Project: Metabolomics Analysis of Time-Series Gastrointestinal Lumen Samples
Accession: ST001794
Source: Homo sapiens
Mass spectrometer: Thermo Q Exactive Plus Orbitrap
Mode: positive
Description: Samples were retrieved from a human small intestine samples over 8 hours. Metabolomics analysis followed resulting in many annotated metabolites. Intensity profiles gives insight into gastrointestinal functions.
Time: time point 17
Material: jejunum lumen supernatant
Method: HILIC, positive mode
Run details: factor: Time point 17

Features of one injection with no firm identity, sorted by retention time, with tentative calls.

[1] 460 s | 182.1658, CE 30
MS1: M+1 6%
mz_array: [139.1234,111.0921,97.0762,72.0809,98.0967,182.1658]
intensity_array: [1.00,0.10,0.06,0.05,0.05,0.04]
assignment: ["C8H15N2+","C6H11N2+","C5H9N2+","C4H10N+","C6H12N+","C10H20N3+ precursor"]
Interpretation: Likely formula C10H19N3 ([M+H]+, ion C10H20N3+).

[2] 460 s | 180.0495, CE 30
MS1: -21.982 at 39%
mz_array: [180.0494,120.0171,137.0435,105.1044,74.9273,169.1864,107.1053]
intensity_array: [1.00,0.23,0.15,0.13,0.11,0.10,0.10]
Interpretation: Ion formula C4H7N5NaO2+; adduct and structure open. A better scan would help confirm this.

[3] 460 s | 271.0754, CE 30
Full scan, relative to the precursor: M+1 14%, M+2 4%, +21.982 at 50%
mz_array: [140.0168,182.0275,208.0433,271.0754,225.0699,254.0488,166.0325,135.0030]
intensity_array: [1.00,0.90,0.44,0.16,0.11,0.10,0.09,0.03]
assignment: ["C6H6NOS+","C8H8NO2S+ (*Sc1cc(NC(C)=O)ccc1O)","C10H10NO2S+","C11H15N2O4S+ precursor","C10H13N2O2S+","C11H12NO4S+","C8H8NOS+",null]
Interpretation: Likely 3-(Cystein-S-yl)paracetamol, CC(=O)Nc1ccc(O)c(SCC(N)C(=O)O)c1 (C11H14N2O4S, [M+H]+).
Possible structures for C11H14N2O4S [M+H]+ (probability): 3-(Cystein-S-yl)paracetamol, CC(=O)Nc1ccc(O)c(SCC(N)C(=O)O)c1, p=74%; CC(=O)Nc1ccc(O)cc1SCC(N)C(=O)O, p=4%; not listed, p=22%

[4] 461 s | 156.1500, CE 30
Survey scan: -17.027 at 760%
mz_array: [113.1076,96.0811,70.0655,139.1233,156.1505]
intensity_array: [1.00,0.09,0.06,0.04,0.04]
assignment: ["C6H13N2+","C6H10N+","C4H8N+","C8H15N2+","C8H18N3+ precursor"]
Interpretation: Likely formula C8H17N3 ([M+H]+, ion C8H18N3+).
Possible structures for C8H17N3 [M+H]+ (probability): 1-[2-(aziridin-1-yl)ethyl]piperazine, C1CN(CCN2CC2)CCN1, p=10%; not listed, p=90%

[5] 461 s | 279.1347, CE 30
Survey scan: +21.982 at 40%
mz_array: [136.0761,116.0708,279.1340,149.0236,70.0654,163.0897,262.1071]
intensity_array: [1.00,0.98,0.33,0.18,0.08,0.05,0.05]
assignment: ["C8H10NO+","C5H10NO2+","C14H19N2O4+ precursor","C8H5O3+","C4H8N+",null,"C14H16NO4+"]
Interpretation: [M+H]+ of C14H18N2O4; probably tyrosyl-proline, NC(Cc1ccc(O)cc1)C(=O)N1CCCC1C(=O)O or a near isomer.
Possible structures for C14H18N2O4 [M+H]+ (probability): tyrosyl-proline, NC(Cc1ccc(O)cc1)C(=O)N1CCCC1C(=O)O, p=78%; not listed, p=22%

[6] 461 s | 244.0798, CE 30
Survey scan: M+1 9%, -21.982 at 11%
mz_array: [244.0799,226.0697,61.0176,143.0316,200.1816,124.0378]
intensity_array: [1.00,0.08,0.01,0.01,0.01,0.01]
assignment: ["C8H15NNaO6+ precursor","C8H13NNaO5+",null,"C4H8NaO4+",null,"C4H7NNaO2+"]
Interpretation: [M+Na]+ of C8H15NO6; best candidate, uncertain: N-Acetyl-D-Mannosamine, CC(=O)NC(C=O)C(O)C(O)C(O)CO.
Possible structures for C8H15NO6 [M+Na]+ (probability): N-Acetyl-D-Mannosamine, CC(=O)NC(C=O)C(O)C(O)C(O)CO, p=68%; N-acetylglucosamine, CC(=O)NC1C(O)OC(CO)C(O)C1O, p=7%; not listed, p=25%

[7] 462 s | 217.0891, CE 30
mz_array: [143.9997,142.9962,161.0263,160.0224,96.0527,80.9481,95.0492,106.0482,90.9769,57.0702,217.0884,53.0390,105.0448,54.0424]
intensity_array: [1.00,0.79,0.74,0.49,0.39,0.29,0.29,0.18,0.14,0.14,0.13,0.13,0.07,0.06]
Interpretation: Losses from the precursor: C4H8 to 161.0263. Small ions: 95.0492 C6H7O+, 57.0702 C4H9+, 53.0390 C4H5+.

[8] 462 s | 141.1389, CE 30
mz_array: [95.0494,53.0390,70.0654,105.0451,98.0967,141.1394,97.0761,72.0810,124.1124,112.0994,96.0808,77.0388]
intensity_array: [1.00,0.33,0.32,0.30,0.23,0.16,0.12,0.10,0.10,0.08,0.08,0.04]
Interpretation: Likely formula C8H16N2 ([M+H]+, ion C8H17N2+). Some main peaks are unassigned, so the spectrum may be mixed. The spectrum may be mixed.

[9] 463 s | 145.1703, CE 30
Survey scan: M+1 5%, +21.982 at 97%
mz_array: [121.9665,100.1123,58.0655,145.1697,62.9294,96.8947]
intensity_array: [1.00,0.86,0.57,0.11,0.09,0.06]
assignment: [null,"C6H14N+","C3H8N+","C8H21N2+ precursor",null,null]
Interpretation: Likely formula C8H20N2 ([M+H]+, ion C8H21N2+).
Possible structures for C8H20N2 [M+H]+ (probability): 1-N,1-N,3-N,3-N-tetramethylbutane-1,3-diamine, CC(CCN(C)C)N(C)C, p=12%; 1-N,3-N-diethylbutane-1,3-diamine, CCNCCC(C)NCC, p=3%; not listed, p=85%

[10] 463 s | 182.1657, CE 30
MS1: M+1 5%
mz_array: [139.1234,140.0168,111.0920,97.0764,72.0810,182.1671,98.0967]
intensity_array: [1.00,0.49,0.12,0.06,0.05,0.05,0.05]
assignment: ["C8H15N2+",null,"C6H11N2+","C5H9N2+","C4H10N+","C10H20N3+ precursor","C6H12N+"]
Interpretation: Likely formula C10H19N3 ([M+H]+, ion C10H20N3+).

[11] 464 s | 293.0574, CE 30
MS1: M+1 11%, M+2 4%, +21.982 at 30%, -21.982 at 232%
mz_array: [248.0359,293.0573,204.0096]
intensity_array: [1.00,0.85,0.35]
assignment: ["C10H11NNaO3S+","C11H14N2NaO4S+ precursor","C8H7NNaO2S+"]
Interpretation: Likely 3-(Cystein-S-yl)paracetamol, CC(=O)Nc1ccc(O)c(SCC(N)C(=O)O)c1 (C11H14N2O4S, [M+Na]+).
Possible structures for C11H14N2O4S [M+Na]+ (probability): 3-(Cystein-S-yl)paracetamol, CC(=O)Nc1ccc(O)c(SCC(N)C(=O)O)c1, p=75%; not listed, p=25%

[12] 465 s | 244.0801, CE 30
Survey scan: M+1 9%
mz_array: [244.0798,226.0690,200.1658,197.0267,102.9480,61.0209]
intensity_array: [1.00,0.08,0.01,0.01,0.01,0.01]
assignment: ["C8H15NNaO6+ precursor","C8H13NNaO5+",null,null,null,null]
Interpretation: Likely formula C8H15NO6 ([M+Na]+, ion C8H15NNaO6+). A better scan would help confirm this.

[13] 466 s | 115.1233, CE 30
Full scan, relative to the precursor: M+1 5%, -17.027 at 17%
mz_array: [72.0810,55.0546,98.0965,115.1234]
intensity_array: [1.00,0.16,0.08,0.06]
assignment: ["C4H10N+","C4H7+","C6H12N+","C6H15N2+ precursor"]
Interpretation: Likely formula C6H14N2 ([M+H]+, ion C6H15N2+).
Possible structures for C6H14N2 [M+H]+ (probability): 2,4,5-trimethylimidazolidine, CC1NC(C)C(C)N1, p=4%; 2-methyl-1,3-diazepane, CC1NCCCCN1, p=4%; N'-ethenylbutane-1,4-diamine, C=CNCCCCN, p=4%; 2-(aziridin-1-yl)-2-methylpropan-1-amine, CC(C)(CN)N1CC1, p=3%; not listed, p=85%

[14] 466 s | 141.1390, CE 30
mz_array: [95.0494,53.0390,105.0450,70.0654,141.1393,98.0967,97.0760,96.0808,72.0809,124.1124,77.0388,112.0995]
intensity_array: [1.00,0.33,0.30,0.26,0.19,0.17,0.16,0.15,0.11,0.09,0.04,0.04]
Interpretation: Likely formula C8H16N2 ([M+H]+, ion C8H17N2+). The spectrum may be mixed.

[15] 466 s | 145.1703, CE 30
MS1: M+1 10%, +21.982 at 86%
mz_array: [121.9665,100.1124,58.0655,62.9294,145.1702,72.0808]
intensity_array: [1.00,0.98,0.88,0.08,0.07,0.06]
assignment: [null,"C6H14N+","C3H8N+",null,"C8H21N2+ precursor","C4H10N+"]
Interpretation: Likely formula C8H20N2 ([M+H]+, ion C8H21N2+). Class: Organonitrogen compounds.
Possible structures for C8H20N2 [M+H]+ (probability): 1-N,1-N,3-N,3-N-tetramethylbutane-1,3-diamine, CC(CCN(C)C)N(C)C, p=12%; 1-N,3-N-diethylbutane-1,3-diamine, CCNCCC(C)NCC, p=3%; not listed, p=85%

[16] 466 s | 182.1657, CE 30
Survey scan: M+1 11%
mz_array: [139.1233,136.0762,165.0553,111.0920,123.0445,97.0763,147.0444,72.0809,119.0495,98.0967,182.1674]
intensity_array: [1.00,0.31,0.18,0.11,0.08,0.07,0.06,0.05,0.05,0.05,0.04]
assignment: ["C8H15N2+",null,null,"C6H11N2+",null,"C5H9N2+",null,"C4H10N+",null,"C6H12N+","C10H20N3+ precursor"]
Interpretation: Likely formula C10H19N3 ([M+H]+, ion C10H20N3+).

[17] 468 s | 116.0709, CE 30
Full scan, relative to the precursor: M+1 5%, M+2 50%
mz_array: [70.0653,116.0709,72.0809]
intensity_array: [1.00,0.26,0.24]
assignment: ["C4H8N+","C5H10NO2+ precursor","C4H10N+"]
Interpretation: Likely formula C5H9NO2 ([M+H]+, ion C5H10NO2+).
Possible structures for C5H9NO2 [M+H]+ (probability): Proline, O=C(O)C1CCCN1, p=27%; not listed, p=73%

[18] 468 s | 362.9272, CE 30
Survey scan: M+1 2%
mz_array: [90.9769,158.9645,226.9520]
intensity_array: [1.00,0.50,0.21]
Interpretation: Reads as inorganic or metal-containing ion.

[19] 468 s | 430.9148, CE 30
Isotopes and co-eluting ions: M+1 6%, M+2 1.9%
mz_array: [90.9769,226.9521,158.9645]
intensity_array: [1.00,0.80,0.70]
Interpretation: Likely salt cluster ion: C6H6O12Na7+.

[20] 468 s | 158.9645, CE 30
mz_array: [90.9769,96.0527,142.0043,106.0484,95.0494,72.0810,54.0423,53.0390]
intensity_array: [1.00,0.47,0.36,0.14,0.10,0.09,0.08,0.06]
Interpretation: Unassigned.

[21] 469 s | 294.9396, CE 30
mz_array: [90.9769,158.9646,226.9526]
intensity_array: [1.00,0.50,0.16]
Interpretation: Reads as inorganic or metal-containing ion.

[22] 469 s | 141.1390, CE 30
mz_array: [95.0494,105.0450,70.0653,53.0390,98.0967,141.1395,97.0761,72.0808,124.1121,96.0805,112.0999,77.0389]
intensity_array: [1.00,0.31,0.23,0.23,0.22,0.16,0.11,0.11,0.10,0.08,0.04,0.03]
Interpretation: Likely formula C8H16N2 ([M+H]+, ion C8H17N2+). Some main peaks are unassigned, so the spectrum may be mixed. The spectrum may be mixed.

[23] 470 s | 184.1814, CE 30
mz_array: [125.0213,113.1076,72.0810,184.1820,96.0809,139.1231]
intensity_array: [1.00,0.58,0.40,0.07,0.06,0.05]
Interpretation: Ion formula C10H22N3+; adduct and structure open. A better scan would help confirm this. The spectrum may be mixed.

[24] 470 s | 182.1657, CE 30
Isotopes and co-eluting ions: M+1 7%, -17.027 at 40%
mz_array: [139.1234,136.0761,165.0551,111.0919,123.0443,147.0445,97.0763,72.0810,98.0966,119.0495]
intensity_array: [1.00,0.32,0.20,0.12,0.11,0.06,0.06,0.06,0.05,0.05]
assignment: ["C8H15N2+",null,null,"C6H11N2+",null,null,"C5H9N2+","C4H10N+","C6H12N+",null]
Interpretation: Likely formula C10H19N3 ([M+H]+, ion C10H20N3+).

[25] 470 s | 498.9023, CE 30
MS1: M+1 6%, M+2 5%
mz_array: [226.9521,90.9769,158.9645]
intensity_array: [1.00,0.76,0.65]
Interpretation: Likely salt cluster ion: C7H3O10F6Na6+.

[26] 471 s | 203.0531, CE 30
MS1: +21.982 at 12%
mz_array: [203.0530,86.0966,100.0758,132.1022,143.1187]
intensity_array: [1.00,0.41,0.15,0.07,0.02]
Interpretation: No annotation.

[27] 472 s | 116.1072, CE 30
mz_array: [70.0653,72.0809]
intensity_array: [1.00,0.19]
assignment: ["C4H8N+","C4H10N+"]
Interpretation: Ion formula C6H14NO+; adduct and structure open. A better scan would help confirm this. The spectrum may be mixed.

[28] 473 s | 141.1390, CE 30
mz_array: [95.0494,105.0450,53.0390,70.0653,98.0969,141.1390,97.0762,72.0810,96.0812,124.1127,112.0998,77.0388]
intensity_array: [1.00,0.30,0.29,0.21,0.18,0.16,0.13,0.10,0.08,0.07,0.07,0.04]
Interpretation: Likely formula C8H16N2 ([M+H]+, ion C8H17N2+). Some main peaks are unassigned, so the spectrum may be mixed. The spectrum may be mixed.

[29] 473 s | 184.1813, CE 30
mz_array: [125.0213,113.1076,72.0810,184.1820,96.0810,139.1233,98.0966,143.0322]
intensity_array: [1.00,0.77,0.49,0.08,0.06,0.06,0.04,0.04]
assignment: [null,"C6H13N2+","C4H10N+","C10H22N3+ precursor","C6H10N+","C8H15N2+","C6H12N+",null]
Interpretation: Ion formula C10H22N3+; adduct and structure open. The spectrum may be mixed.
